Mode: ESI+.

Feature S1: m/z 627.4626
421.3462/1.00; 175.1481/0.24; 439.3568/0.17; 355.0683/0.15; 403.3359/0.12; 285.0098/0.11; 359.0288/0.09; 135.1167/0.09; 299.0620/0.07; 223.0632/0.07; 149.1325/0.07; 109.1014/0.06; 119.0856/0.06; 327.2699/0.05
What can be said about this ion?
By mass alone: 149.1325 C11H17+, 135.1167 C10H15+, 119.0856 C9H11+, 109.1014 C8H13+. No formula scored well. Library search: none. RT = 7.5 min

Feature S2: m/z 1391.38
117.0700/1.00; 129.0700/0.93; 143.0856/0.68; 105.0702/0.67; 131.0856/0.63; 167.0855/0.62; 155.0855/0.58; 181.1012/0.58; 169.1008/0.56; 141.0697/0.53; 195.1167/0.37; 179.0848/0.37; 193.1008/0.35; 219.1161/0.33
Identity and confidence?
By mass alone: 169.1008 C13H13+, 155.0855 C12H11+, 143.0856 C11H11+, 141.0697 C11H9+, 131.0856 C10H11+, 129.0700 C10H9+, 117.0700 C9H9+, 105.0702 C8H9+. No formula scored well. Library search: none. RT = 7.6 min

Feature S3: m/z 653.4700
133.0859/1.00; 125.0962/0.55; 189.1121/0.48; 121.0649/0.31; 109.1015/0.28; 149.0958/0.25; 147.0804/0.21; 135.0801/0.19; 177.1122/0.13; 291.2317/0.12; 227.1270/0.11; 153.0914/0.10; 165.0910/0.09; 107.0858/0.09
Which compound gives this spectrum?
By mass alone: 165.0910 C10H13O2+, 153.0914 C9H13O2+, 149.0958 C10H13O+, 135.0801 C9H11O+, 133.0859 C6H13O3+, 125.0962 C8H13O+, 121.0649 C8H9O+, 109.1015 C8H13+, 107.0858 C8H11+. Commonly read as 133.0859 (polyethylene glycol unit), though other structures fit. No formula scored well. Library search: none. RT = 7.6 min

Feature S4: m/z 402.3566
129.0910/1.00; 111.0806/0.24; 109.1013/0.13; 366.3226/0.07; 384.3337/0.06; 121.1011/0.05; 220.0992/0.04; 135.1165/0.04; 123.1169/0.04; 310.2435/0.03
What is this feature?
By mass alone: 129.0910 C7H13O2+, 111.0806 C7H11O+, 109.1013 C8H13+. No formula scored well. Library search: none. RT = 7.6 min

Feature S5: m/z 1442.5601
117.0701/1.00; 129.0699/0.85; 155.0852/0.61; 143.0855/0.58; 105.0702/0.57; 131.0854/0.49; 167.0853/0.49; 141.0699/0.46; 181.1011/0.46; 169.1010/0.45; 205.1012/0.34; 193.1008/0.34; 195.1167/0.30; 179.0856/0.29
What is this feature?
By mass alone: 169.1010 C13H13+, 155.0852 C12H11+, 143.0855 C11H11+, 141.0699 C11H9+, 131.0854 C10H11+, 129.0699 C10H9+, 117.0701 C9H9+, 105.0702 C8H9+. No formula scored well. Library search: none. RT = 7.6 min

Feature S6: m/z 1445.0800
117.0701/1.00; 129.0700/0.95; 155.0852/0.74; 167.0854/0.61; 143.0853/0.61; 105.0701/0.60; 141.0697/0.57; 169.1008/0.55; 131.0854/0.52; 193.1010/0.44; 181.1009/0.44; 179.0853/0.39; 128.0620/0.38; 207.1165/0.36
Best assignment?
By mass alone: 169.1008 C13H13+, 155.0852 C12H11+, 143.0853 C11H11+, 141.0697 C11H9+, 131.0854 C10H11+, 129.0700 C10H9+, 117.0701 C9H9+, 105.0701 C8H9+. No formula scored well. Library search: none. RT = 7.6 min

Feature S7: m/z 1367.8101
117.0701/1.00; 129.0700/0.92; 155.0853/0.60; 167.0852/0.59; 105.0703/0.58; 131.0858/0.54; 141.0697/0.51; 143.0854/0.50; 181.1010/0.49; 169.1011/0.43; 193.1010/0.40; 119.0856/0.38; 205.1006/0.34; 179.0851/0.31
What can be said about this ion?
By mass alone: 169.1011 C13H13+, 155.0853 C12H11+, 143.0854 C11H11+, 141.0697 C11H9+, 131.0858 C10H11+, 129.0700 C10H9+, 119.0856 C9H11+, 117.0701 C9H9+, 105.0703 C8H9+. No formula scored well. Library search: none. RT = 7.7 min

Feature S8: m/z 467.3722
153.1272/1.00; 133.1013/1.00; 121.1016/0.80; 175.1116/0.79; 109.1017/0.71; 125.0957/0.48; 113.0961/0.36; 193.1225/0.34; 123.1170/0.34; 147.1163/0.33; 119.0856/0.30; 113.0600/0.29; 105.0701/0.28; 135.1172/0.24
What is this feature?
By mass alone: 153.1272 C10H17O+, 147.1163 C11H15+, 135.1172 C10H15+, 133.1013 C10H13+, 125.0957 C8H13O+, 123.1170 C9H15+, 119.0856 C9H11+, 113.0961 C7H13O+, 113.0600 C6H9O2+, 105.0701 C8H9+. No formula scored well. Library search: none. RT = 7.7 min

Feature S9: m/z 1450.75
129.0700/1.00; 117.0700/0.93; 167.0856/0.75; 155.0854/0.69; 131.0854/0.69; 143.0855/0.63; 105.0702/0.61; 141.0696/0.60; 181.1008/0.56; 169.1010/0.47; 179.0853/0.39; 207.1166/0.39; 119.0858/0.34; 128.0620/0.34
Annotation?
By mass alone: 169.1010 C13H13+, 155.0854 C12H11+, 143.0855 C11H11+, 141.0696 C11H9+, 131.0854 C10H11+, 129.0700 C10H9+, 119.0858 C9H11+, 117.0700 C9H9+, 105.0702 C8H9+. No formula scored well. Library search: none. RT = 7.7 min

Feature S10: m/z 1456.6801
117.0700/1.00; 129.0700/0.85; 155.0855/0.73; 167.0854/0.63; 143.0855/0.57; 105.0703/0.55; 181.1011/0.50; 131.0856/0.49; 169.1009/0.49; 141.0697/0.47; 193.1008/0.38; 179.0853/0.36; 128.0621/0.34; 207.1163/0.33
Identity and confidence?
By mass alone: 169.1009 C13H13+, 155.0855 C12H11+, 143.0855 C11H11+, 141.0697 C11H9+, 131.0856 C10H11+, 129.0700 C10H9+, 117.0700 C9H9+, 105.0703 C8H9+. No formula scored well. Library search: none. RT = 7.7 min

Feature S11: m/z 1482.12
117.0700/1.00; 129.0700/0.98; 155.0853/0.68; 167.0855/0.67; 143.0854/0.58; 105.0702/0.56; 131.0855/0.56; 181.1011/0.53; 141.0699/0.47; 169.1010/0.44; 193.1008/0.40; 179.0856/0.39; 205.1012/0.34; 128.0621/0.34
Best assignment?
By mass alone: 169.1010 C13H13+, 155.0853 C12H11+, 143.0854 C11H11+, 141.0699 C11H9+, 131.0855 C10H11+, 129.0700 C10H9+, 117.0700 C9H9+, 105.0702 C8H9+. No formula scored well. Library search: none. RT = 7.8 min

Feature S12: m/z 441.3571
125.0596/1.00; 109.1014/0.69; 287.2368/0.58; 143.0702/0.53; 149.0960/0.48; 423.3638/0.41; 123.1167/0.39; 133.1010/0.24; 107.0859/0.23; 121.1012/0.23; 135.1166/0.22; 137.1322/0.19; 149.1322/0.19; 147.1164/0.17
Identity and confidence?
By mass alone: 149.1322 C11H17+, 149.0960 C10H13O+, 147.1164 C11H15+, 143.0702 C7H11O3+, 137.1322 C10H17+, 135.1166 C10H15+, 133.1010 C10H13+, 125.0596 C7H9O2+, 123.1167 C9H15+, 109.1014 C8H13+, 107.0859 C8H11+. No formula scored well. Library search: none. RT = 7.8 min

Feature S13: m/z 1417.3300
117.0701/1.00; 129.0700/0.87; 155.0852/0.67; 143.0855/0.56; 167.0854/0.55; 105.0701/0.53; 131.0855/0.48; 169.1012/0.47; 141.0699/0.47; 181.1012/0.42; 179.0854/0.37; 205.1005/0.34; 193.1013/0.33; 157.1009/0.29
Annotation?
By mass alone: 169.1012 C13H13+, 157.1009 C12H13+, 155.0852 C12H11+, 143.0855 C11H11+, 141.0699 C11H9+, 131.0855 C10H11+, 129.0700 C10H9+, 117.0701 C9H9+, 105.0701 C8H9+. No formula scored well. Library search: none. RT = 7.8 min

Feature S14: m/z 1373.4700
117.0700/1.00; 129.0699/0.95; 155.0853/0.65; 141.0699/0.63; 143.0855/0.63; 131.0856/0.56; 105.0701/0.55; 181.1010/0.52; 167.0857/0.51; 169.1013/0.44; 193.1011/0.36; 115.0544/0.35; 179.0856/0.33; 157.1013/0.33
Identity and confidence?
By mass alone: 169.1013 C13H13+, 157.1013 C12H13+, 155.0853 C12H11+, 143.0855 C11H11+, 141.0699 C11H9+, 131.0856 C10H11+, 129.0699 C10H9+, 117.0700 C9H9+, 115.0544 C9H7+, 105.0701 C8H9+. No formula scored well. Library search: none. RT = 7.8 min

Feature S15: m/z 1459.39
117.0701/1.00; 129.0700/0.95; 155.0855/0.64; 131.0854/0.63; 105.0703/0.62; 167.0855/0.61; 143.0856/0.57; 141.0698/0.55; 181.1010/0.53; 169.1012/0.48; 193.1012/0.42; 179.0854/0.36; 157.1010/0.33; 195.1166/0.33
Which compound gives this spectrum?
By mass alone: 169.1012 C13H13+, 157.1010 C12H13+, 155.0855 C12H11+, 143.0856 C11H11+, 141.0698 C11H9+, 131.0854 C10H11+, 129.0700 C10H9+, 117.0701 C9H9+, 105.0703 C8H9+. No formula scored well. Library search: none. RT = 7.8 min

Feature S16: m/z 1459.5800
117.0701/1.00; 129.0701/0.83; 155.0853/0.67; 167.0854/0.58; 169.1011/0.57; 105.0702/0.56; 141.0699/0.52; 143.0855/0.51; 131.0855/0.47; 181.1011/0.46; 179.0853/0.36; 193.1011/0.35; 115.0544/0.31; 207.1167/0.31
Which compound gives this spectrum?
By mass alone: 169.1011 C13H13+, 155.0853 C12H11+, 143.0855 C11H11+, 141.0699 C11H9+, 131.0855 C10H11+, 129.0701 C10H9+, 117.0701 C9H9+, 115.0544 C9H7+, 105.0702 C8H9+. No formula scored well. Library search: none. RT = 7.8 min

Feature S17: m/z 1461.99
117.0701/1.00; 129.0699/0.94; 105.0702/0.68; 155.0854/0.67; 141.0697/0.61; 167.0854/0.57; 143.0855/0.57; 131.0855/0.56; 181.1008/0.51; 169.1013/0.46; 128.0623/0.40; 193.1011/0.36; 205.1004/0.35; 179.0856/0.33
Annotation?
By mass alone: 169.1013 C13H13+, 155.0854 C12H11+, 143.0855 C11H11+, 141.0697 C11H9+, 131.0855 C10H11+, 129.0699 C10H9+, 117.0701 C9H9+, 105.0702 C8H9+. No formula scored well. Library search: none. RT = 7.8 min

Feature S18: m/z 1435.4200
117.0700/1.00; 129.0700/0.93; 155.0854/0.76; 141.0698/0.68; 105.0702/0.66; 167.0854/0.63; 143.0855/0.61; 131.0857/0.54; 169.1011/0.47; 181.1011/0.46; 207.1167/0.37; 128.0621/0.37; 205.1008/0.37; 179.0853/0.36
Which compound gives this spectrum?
By mass alone: 169.1011 C13H13+, 155.0854 C12H11+, 143.0855 C11H11+, 141.0698 C11H9+, 131.0857 C10H11+, 129.0700 C10H9+, 117.0700 C9H9+, 105.0702 C8H9+. No formula scored well. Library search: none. RT = 7.8 min

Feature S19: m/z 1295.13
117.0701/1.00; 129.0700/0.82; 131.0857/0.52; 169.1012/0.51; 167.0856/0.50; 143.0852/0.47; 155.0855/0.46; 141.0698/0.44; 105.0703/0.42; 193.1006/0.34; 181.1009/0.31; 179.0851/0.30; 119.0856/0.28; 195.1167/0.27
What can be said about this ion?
By mass alone: 169.1012 C13H13+, 155.0855 C12H11+, 143.0852 C11H11+, 141.0698 C11H9+, 131.0857 C10H11+, 129.0700 C10H9+, 119.0856 C9H11+, 117.0701 C9H9+, 105.0703 C8H9+. No formula scored well. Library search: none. RT = 7.8 min

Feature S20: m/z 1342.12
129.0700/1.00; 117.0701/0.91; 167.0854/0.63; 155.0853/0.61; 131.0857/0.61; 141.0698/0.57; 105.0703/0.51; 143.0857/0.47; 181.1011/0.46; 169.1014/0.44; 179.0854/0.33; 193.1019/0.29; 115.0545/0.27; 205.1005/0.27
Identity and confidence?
By mass alone: 169.1014 C13H13+, 155.0853 C12H11+, 143.0857 C11H11+, 141.0698 C11H9+, 131.0857 C10H11+, 129.0700 C10H9+, 117.0701 C9H9+, 115.0545 C9H7+, 105.0703 C8H9+. No formula scored well. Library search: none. RT = 7.8 min

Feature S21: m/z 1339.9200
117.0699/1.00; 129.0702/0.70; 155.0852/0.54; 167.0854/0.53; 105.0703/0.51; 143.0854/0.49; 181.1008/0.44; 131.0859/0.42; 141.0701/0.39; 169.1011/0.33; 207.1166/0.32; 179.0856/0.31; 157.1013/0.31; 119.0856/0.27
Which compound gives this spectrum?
By mass alone: 169.1011 C13H13+, 157.1013 C12H13+, 155.0852 C12H11+, 143.0854 C11H11+, 141.0701 C11H9+, 131.0859 C10H11+, 129.0702 C10H9+, 119.0856 C9H11+, 117.0699 C9H9+, 105.0703 C8H9+. No formula scored well. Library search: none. RT = 7.8 min

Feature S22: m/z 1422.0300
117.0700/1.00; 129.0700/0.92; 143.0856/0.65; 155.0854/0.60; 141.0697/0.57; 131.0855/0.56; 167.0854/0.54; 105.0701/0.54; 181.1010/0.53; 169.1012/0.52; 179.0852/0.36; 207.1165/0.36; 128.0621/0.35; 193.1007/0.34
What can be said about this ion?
By mass alone: 169.1012 C13H13+, 155.0854 C12H11+, 143.0856 C11H11+, 141.0697 C11H9+, 131.0855 C10H11+, 129.0700 C10H9+, 117.0700 C9H9+, 105.0701 C8H9+. No formula scored well. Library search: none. RT = 7.8 min

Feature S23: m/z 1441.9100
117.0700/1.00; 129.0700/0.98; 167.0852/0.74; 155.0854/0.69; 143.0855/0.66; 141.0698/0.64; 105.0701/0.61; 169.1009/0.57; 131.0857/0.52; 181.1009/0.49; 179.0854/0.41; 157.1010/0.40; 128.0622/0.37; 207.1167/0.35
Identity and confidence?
By mass alone: 169.1009 C13H13+, 157.1010 C12H13+, 155.0854 C12H11+, 143.0855 C11H11+, 141.0698 C11H9+, 131.0857 C10H11+, 129.0700 C10H9+, 117.0700 C9H9+, 105.0701 C8H9+. No formula scored well. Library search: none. RT = 7.8 min

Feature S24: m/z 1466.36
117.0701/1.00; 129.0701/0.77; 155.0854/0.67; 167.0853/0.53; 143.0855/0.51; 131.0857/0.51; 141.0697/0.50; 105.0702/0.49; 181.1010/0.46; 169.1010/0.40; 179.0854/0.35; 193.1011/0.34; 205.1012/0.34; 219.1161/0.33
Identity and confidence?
By mass alone: 169.1010 C13H13+, 155.0854 C12H11+, 143.0855 C11H11+, 141.0697 C11H9+, 131.0857 C10H11+, 129.0701 C10H9+, 117.0701 C9H9+, 105.0702 C8H9+. No formula scored well. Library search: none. RT = 7.8 min

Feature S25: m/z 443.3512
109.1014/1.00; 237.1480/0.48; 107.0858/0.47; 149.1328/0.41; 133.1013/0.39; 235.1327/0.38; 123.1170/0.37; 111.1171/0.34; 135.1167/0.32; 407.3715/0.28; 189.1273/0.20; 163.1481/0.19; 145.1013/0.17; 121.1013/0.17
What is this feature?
By mass alone: 163.1481 C12H19+, 149.1328 C11H17+, 145.1013 C11H13+, 135.1167 C10H15+, 133.1013 C10H13+, 123.1170 C9H15+, 111.1171 C8H15+, 109.1014 C8H13+, 107.0858 C8H11+. No formula scored well. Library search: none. RT = 7.9 min

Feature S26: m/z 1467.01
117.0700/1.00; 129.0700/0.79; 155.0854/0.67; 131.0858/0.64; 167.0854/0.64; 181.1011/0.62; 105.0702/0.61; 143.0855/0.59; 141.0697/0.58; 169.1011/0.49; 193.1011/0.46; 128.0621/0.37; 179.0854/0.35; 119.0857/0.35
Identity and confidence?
By mass alone: 169.1011 C13H13+, 155.0854 C12H11+, 143.0855 C11H11+, 141.0697 C11H9+, 131.0858 C10H11+, 129.0700 C10H9+, 119.0857 C9H11+, 117.0700 C9H9+, 105.0702 C8H9+. No formula scored well. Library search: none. RT = 7.9 min

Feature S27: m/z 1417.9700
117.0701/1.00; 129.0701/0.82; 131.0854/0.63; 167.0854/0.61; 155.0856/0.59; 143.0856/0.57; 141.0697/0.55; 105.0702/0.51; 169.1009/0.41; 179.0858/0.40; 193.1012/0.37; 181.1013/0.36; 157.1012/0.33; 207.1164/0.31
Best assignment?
By mass alone: 169.1009 C13H13+, 157.1012 C12H13+, 155.0856 C12H11+, 143.0856 C11H11+, 141.0697 C11H9+, 131.0854 C10H11+, 129.0701 C10H9+, 117.0701 C9H9+, 105.0702 C8H9+. No formula scored well. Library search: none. RT = 7.9 min

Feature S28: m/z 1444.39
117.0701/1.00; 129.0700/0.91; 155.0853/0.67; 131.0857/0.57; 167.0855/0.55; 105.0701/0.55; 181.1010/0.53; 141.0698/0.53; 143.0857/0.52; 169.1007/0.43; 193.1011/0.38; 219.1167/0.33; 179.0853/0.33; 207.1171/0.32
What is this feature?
By mass alone: 169.1007 C13H13+, 155.0853 C12H11+, 143.0857 C11H11+, 141.0698 C11H9+, 131.0857 C10H11+, 129.0700 C10H9+, 117.0701 C9H9+, 105.0701 C8H9+. No formula scored well. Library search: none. RT = 7.9 min

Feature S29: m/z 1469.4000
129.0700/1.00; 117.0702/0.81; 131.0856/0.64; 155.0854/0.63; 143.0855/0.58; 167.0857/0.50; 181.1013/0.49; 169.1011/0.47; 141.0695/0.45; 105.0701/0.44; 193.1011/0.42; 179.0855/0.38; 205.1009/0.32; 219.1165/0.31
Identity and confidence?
By mass alone: 169.1011 C13H13+, 155.0854 C12H11+, 143.0855 C11H11+, 141.0695 C11H9+, 131.0856 C10H11+, 129.0700 C10H9+, 117.0702 C9H9+, 105.0701 C8H9+. No formula scored well. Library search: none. RT = 7.9 min

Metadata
Listed for the study as a whole: Homo sapiens, Felis catus
Mass spectrometer: qExactive
Method: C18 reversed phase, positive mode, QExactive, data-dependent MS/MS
Extract: 70% methanol swab extract
Dataset: Fermentation Festival Samples GNPS
